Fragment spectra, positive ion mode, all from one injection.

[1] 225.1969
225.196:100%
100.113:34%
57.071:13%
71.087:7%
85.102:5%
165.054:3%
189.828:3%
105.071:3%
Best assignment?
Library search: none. Formula: undetermined. Fragments with one fitting formula: 100.113 C6H14N+, 85.102 C6H13+, 71.087 C5H11+, 57.071 C4H9+. Retention 39.2 min.

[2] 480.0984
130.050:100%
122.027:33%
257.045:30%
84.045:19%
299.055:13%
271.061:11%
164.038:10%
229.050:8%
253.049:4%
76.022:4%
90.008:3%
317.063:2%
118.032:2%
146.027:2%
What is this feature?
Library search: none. Formula: undetermined. Fragments with one fitting formula: 84.045 C4H6NO+. Commonly read as 84.045 (glutamate or glutamine fragment), though other structures fit. Retention 39.2 min.

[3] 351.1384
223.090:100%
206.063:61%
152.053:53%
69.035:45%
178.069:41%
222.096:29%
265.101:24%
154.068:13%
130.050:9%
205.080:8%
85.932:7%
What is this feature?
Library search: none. Formula: undetermined. Retention 39.2 min.

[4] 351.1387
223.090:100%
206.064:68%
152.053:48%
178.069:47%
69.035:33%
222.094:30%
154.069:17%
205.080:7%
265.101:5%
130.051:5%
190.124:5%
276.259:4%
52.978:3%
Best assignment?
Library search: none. Formula: undetermined. Retention 39.2 min.

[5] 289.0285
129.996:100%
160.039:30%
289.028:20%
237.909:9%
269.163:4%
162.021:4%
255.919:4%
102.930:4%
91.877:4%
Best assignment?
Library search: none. Formula: undetermined. Retention 39.2 min.

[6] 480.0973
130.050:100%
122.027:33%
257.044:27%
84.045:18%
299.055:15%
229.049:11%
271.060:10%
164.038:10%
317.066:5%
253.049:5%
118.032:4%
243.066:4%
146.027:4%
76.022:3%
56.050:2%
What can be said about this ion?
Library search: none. Formula: undetermined. Fragments with one fitting formula: 84.045 C4H6NO+. Commonly read as 84.045 (glutamate or glutamine fragment), though other structures fit. Retention 39.2 min.

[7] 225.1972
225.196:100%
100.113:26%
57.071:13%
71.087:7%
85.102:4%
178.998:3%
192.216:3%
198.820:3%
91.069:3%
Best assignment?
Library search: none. Formula: undetermined. Fragments with one fitting formula: 100.113 C6H14N+, 85.102 C6H13+, 71.087 C5H11+, 57.071 C4H9+. Retention 39.2 min.

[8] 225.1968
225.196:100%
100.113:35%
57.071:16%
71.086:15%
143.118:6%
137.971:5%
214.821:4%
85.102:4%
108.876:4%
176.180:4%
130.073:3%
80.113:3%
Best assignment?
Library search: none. Formula: undetermined. Fragments with one fitting formula: 100.113 C6H14N+, 85.102 C6H13+, 71.086 C5H11+, 57.071 C4H9+. Retention 39.2 min.

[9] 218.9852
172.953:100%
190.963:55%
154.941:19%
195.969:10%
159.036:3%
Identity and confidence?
Likely inorganic or metal-containing ion. Confidence 0.80. Retention 39.2 min.

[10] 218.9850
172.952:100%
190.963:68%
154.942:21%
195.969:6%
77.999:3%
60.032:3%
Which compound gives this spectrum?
Likely inorganic or metal-containing ion. Confidence 0.80. Retention 39.2 min.

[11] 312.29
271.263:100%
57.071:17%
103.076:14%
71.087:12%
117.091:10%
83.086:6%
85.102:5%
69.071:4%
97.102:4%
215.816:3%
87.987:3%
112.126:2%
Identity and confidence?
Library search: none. Formula: undetermined. Fragments with one fitting formula: 85.102 C6H13+, 83.086 C6H11+, 71.087 C5H11+, 57.071 C4H9+. Retention 39.2 min.

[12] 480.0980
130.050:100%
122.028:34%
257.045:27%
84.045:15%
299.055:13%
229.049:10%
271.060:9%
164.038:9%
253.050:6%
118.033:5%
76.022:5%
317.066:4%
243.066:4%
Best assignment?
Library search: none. Formula: undetermined. Fragments with one fitting formula: 84.045 C4H6NO+. Commonly read as 84.045 (glutamate or glutamine fragment), though other structures fit. Retention 39.2 min.

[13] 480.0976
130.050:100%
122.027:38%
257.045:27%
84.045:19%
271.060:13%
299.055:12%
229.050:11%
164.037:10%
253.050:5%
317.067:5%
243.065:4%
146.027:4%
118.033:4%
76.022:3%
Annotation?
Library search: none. Formula: undetermined. Fragments with one fitting formula: 84.045 C4H6NO+. Commonly read as 84.045 (glutamate or glutamine fragment), though other structures fit. Retention 39.2 min.

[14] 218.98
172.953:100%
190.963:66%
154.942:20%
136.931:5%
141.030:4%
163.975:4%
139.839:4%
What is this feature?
Likely inorganic or metal-containing ion. Confidence 0.80. Retention 39.2 min.

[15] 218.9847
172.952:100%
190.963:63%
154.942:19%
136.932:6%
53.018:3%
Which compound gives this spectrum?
Likely inorganic or metal-containing ion. Confidence 0.80. Retention 39.2 min.

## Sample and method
Source: Streptomyces coelicolor
Mass spectrometer: Diones UltiMate 3000
Preparation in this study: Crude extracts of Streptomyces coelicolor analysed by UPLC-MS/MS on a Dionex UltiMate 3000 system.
Project: Streptomyces data August 2019
